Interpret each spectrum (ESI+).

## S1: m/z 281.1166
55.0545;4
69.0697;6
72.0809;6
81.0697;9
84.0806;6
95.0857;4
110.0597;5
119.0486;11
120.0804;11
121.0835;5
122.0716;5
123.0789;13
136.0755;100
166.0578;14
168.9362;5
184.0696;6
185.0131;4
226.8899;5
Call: Low-mass fragments fit 136.0755 C8H10NO+, 120.0804 C8H10N+, 84.0806 C5H10N+, 81.0697 C6H9+, 72.0809 C4H10N+, 69.0697 C5H9+. Elutes at 119 s.

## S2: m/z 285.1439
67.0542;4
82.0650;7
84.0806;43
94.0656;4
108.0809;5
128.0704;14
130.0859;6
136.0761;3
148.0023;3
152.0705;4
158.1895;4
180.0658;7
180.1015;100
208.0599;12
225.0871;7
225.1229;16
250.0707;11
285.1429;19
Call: Ion C13H21N2O5+, likely [M+H]+ of C13H20N2O5; structure open. Likely class: Carboxylic acids and derivatives. (p = 0.84). Elutes at 135 s.
Candidates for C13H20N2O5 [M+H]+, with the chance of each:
  CC(=O)NC(CCCCNC=C1CCOC1=O)C(=O)O (in silico): 13%
  not listed: 87%
Annotated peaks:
  285.1429 C13H21N2O5+ precursor
  225.1229 C11H17N2O3+
  225.0871 C10H13N2O4+
  208.0599 C10H10NO4+
  180.1015 C10H14NO2+
  180.0658 C9H10NO3+
  152.0705 C8H10NO2+
  130.0859 C6H12NO2+
  128.0704 C6H10NO2+
  108.0809 C7H10N+
  84.0806 C5H10N+
  82.0650 C5H8N+
  67.0542 C5H7+

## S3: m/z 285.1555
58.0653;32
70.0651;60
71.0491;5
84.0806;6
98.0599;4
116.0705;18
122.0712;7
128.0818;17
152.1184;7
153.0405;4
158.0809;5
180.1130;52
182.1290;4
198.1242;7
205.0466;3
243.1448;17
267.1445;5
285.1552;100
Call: Ion C12H21N4O4+, likely [M+H]+ of C12H20N4O4; structure open. Likely class: Carboxylic acids and derivatives. (p = 0.81). Elutes at 67 s.
Candidates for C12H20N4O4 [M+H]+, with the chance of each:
  CC(=O)NC(CCCN=C1NC(=O)C(C)N1C)C(=O)O (in silico): 13%
  not listed: 87%
Annotated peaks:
  285.1552 C12H21N4O4+ precursor
  267.1445 C12H19N4O3+
  243.1448 C10H19N4O3+
  198.1242 C9H16N3O2+
  182.1290 C9H16N3O+
  180.1130 C9H14N3O+
  158.0809 C7H12NO3+
  153.0405 C5H5N4O2+
  152.1184 C8H14N3+
  128.0818 C5H10N3O+
  122.0712 C6H8N3+
  116.0705 C5H10NO2+
  98.0599 C5H8NO+
  84.0806 C5H10N+
  71.0491 C4H7O+
  70.0651 C4H8N+
  58.0653 C3H8N+

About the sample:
Organism: Mus musculus
Acquired on: Q Exactive
Preparation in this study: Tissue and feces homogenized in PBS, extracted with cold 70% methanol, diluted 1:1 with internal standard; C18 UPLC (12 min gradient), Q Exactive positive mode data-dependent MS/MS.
This injection: genotype: Baat knockout; extract: 70% methanol; material: feces
Study: BAAT knockout mouse metabolome
Tags: Mouse, bile acid, BAAT
